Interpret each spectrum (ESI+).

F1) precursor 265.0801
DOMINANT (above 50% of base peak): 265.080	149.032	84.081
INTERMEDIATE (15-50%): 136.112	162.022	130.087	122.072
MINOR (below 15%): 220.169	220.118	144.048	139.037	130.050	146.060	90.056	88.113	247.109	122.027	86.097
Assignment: [M+Na]+ of C10H14N2O5; best candidate, uncertain: Thymidine, Cc1cn(C2CC(O)C(CO)O2)c(=O)[nH]c1=O. This scan alone may not settle the call. (p = 0.62). Elutes at 65 s.
Candidates for C10H14N2O5 [M+Na]+, with the chance of each: Thymidine, Cc1cn(C2CC(O)C(CO)O2)c(=O)[nH]c1=O 0.62; Cc1cn(C2OCC(O)C2CO)c(=O)nc1O 0.04; none of these 0.34
Annotated peaks: 265.080 = C10H14N2NaO5+ precursor; 149.032 = C5H6N2NaO2+ (C5H8O3 lost); 146.060 = C9H8NO+ (CH6NNaO4 lost); 139.037 = C5H8NaO3+ (C5H6N2O2 lost); 130.087 = C6H12NO2+ (C4H2NNaO3 lost); 130.050 = C5H8NO3+ (C5H6NNaO2 lost); 90.056 = C3H8NO2+ (C7H6NNaO3 lost); 84.081 = C5H10N+ (C5H4NNaO5 lost)

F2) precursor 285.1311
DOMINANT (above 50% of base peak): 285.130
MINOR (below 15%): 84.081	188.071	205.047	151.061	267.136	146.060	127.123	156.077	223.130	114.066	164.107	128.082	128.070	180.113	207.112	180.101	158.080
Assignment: Fragments with one fitting formula: 156.077 C6H10N3O2+, 151.061 C5H11O5+, 128.082 C5H10N3O+, 127.123 C7H15N2+, 114.066 C4H8N3O+, 84.081 C5H10N+. Often a marker: 84.081 (lysine or pipecolate immonium); isomers are possible. Elutes at 65 s.

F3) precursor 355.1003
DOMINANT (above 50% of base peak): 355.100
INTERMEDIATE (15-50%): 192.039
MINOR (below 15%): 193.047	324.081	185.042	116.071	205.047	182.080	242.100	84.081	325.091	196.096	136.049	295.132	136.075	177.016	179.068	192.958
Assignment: Tentatively Leonuriside A, COc1cc(O)cc(OC)c1OC1OC(CO)C(O)C(O)C1O or a related isomer (C14H20O9, [M+Na]+). Class: Organooxygen compounds. (p = 0.52). Elutes at 66 s.
Candidates for C14H20O9 [M+Na]+, with the chance of each: Leonuriside A, COc1cc(O)cc(OC)c1OC1OC(CO)C(O)C(O)C1O 0.32; Koaburaside, COc1cc(OC2OC(CO)C(O)C(O)C2O)cc(OC)c1O 0.16; none of these 0.52
Annotated peaks: 355.100 = C14H20NaO9+ precursor; 325.091 = C13H18NaO8+ (CH2O lost); 324.081 = C13H17NaO8+•; 205.047 = C9H10NaO4+ (C5H10O5 lost); 193.047 = C8H10NaO4+ (C6H10O5 lost); 192.039 = C8H9NaO4+•; 185.042 = C6H10NaO5+ (C8H10O4 lost); 179.068 = C8H12NaO3+ (C6H8O6 lost); 177.016 = C7H6NaO4+ (C7H14O5 lost)

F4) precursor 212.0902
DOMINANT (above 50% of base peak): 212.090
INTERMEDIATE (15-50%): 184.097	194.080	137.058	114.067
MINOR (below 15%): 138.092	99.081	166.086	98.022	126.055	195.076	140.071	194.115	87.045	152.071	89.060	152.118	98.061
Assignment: Best ion formula, uncertain: C8H15NNaO4+. This ion alone may not settle the call. (p = 0.52). Elutes at 66 s.
Annotated peaks: 212.090 = C8H15NNaO4+ precursor; 194.080 = C8H13NNaO3+ (H2O lost); 152.071 = C8H10NO2+ (H5NaO2 lost); 140.071 = C7H10NO2+ (CH5NaO2 lost); 138.092 = C8H12NO+ (H3NaO3 lost); 137.058 = C6H10NaO2+ (C2H5NO2 lost); 126.055 = C6H8NO2+ (C2H7NaO2 lost); 99.081 = C6H11O+ (C2H4NNaO3 lost); 98.061 = C5H8NO+ (C3H7NaO3 lost); 98.022 = C2H5NNaO2+ (C6H10O2 lost); 89.060 = C4H9O2+ (C4H6NNaO2 lost); 87.045 = C4H7O2+ (C4H8NNaO2 lost)

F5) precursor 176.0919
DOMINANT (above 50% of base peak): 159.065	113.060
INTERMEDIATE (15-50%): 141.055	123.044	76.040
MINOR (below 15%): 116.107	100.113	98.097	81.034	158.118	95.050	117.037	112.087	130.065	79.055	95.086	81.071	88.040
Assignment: Likely formula C7H10O4 ([M+NH4]+, ion C7H14NO4+). (p = 0.89). Elutes at 67 s.
Annotated peaks: 159.065 = C7H11O4+ (NH3 lost); 141.055 = C7H9O3+ (H2O + NH3 lost); 123.044 = C7H7O2+ (2 H2O + NH3 lost); 113.060 = C6H9O2+ (CH5NO2 lost); 95.050 = C6H7O+ (CH7NO3 lost); 81.034 = C5H5O+ (C2H9NO3 lost)

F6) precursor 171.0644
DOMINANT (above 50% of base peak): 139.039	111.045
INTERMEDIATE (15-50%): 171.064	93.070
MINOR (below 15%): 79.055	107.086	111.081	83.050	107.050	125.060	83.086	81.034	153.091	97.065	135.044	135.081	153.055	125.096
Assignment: Likely formula C8H10O4 ([M+H]+, ion C8H11O4+). This scan alone may not settle the call. (p = 0.84). Elutes at 68 s.
Annotated peaks: 171.064 = C8H11O4+ precursor; 153.055 = C8H9O3+ (H2O lost); 139.039 = C7H7O3+ (CH4O lost); 135.044 = C8H7O2+ (2 H2O lost); 125.060 = C7H9O2+ (CH2O2 lost); 111.045 = C6H7O2+ (C2H4O2 lost); 107.050 = C7H7O+ (CH2O2 + H2O lost); 97.065 = C6H9O+ (C2H2O3 lost); 93.070 = C7H9+ (CH2O4 lost); 83.086 = C6H11+ (C2O4 lost); 83.050 = C5H7O+ (C3H4O3 lost); 81.034 = C5H5O+ (C3H6O3 lost); 79.055 = C6H7+ (C2H4O4 lost)

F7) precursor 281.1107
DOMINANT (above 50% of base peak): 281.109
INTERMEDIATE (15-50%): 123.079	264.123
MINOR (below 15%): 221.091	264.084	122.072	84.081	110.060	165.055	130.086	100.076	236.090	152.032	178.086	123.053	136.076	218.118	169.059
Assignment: Mass differences fit NH3 to 264.084, CH3NO to 236.090, C2H4O2 to 221.091. Fragments with one fitting formula: 136.076 C8H10NO+, 130.086 C6H12NO2+, 122.072 C6H8N3+, 110.060 C6H8NO+, 100.076 C5H10NO+, 84.081 C5H10N+. Often a marker: 136.076 (tyrosine immonium), 84.081 (lysine or pipecolate immonium); isomers are possible. Elutes at 69 s.

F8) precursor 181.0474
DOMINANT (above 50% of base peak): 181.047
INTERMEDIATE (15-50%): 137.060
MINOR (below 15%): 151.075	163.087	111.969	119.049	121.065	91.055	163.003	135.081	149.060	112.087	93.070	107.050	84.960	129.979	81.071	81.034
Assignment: Composition C7H10NaO4+; not identified further. This ion alone may not settle the call. Elutes at 69 s.

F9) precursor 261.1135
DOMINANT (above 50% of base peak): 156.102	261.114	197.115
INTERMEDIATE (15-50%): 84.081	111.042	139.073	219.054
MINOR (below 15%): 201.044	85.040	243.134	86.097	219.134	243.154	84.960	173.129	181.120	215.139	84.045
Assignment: Fragments with one fitting formula: 86.097 C5H12N+, 85.040 C3H5N2O+, 84.081 C5H10N+. Often a marker: 84.081 (lysine or pipecolate immonium); isomers are possible. Elutes at 70 s.

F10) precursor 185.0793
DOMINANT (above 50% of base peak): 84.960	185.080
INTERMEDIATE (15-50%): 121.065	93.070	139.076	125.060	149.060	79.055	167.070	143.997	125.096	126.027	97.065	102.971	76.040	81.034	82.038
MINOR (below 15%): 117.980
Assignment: Fragments with one fitting formula: 125.096 C8H13O+, 121.065 C8H9O+, 76.040 C2H6NO2+. Elutes at 70 s.

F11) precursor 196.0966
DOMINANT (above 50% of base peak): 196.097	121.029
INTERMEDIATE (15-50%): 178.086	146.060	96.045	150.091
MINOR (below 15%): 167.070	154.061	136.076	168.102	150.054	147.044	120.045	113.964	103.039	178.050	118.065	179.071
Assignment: Likely formula C10H13NO3 ([M+H]+, ion C10H14NO3+). This scan alone may not settle the call. (p = 0.83). Elutes at 71 s.
Annotated peaks: 196.097 = C10H14NO3+ precursor; 178.086 = C10H12NO2+ (H2O lost); 168.102 = C9H14NO2+ (CO lost); 167.070 = C9H11O3+ (CH3N lost); 150.091 = C9H12NO+ (CH2O2 lost); 150.054 = C8H8NO2+ (C2H6O lost); 147.044 = C9H7O2+ (CH7NO lost); 146.060 = C9H8NO+ (CH6O2 lost); 136.076 = C8H10NO+ (C2H4O2 lost); 121.029 = C7H5O2+ (C3H9NO lost); 120.045 = C7H6NO+ (C3H8O2 lost); 96.045 = C5H6NO+ (C5H8O2 lost)

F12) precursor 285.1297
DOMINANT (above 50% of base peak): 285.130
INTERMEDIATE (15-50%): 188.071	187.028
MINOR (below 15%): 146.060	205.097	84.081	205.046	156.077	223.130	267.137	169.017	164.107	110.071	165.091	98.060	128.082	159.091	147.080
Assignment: Fragments with one fitting formula: 156.077 C6H10N3O2+, 128.082 C5H10N3O+, 110.071 C5H8N3+, 84.081 C5H10N+. Elutes at 71 s.

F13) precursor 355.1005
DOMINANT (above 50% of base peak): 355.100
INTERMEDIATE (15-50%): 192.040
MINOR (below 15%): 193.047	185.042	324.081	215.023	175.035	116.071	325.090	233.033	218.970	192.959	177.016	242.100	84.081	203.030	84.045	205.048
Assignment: Tentatively Leonuriside A, COc1cc(O)cc(OC)c1OC1OC(CO)C(O)C(O)C1O or a related isomer (C14H20O9, [M+Na]+). (p = 0.52). Elutes at 72 s.
Candidates for C14H20O9 [M+Na]+, with the chance of each: Leonuriside A, COc1cc(O)cc(OC)c1OC1OC(CO)C(O)C(O)C1O 0.32; Koaburaside, COc1cc(OC2OC(CO)C(O)C(O)C2O)cc(OC)c1O 0.16; none of these 0.52
Annotated peaks: 355.100 = C14H20NaO9+ precursor; 325.090 = C13H18NaO8+ (CH2O lost); 324.081 = C13H17NaO8+•; 193.047 = C8H10NaO4+ (C6H10O5 lost); 192.959 = C2H2NaO9+ (C12H18 lost); 192.040 = C8H9NaO4+•; 185.042 = C6H10NaO5+ (C8H10O4 lost); 177.016 = C7H6NaO4+ (C7H14O5 lost)

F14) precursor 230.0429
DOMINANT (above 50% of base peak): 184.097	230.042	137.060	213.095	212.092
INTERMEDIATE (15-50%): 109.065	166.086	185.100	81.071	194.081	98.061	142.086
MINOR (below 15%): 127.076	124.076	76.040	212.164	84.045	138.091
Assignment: Fragments with one fitting formula: 84.045 C4H6NO+, 76.040 C2H6NO2+. Elutes at 72 s.

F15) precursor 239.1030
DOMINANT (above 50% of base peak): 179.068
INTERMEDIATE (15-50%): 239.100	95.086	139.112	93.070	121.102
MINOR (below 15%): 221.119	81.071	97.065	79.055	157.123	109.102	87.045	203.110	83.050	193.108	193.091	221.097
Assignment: Fragments with one fitting formula: 157.123 C9H17O2+, 139.112 C9H15O+, 121.102 C9H13+, 97.065 C6H9O+, 95.086 C7H11+, 93.070 C7H9+, 81.071 C6H9+, 79.055 C6H7+. Elutes at 75 s.

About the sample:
Sample origin: Mus musculus
Instrument: Q Exactive
Study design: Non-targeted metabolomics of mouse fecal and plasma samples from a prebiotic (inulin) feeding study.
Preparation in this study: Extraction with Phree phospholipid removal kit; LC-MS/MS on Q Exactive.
Sample: extract: Phree phospholipid removal kit; treatment: inulin prebiotic
Study: Plasma and Fecal Samples
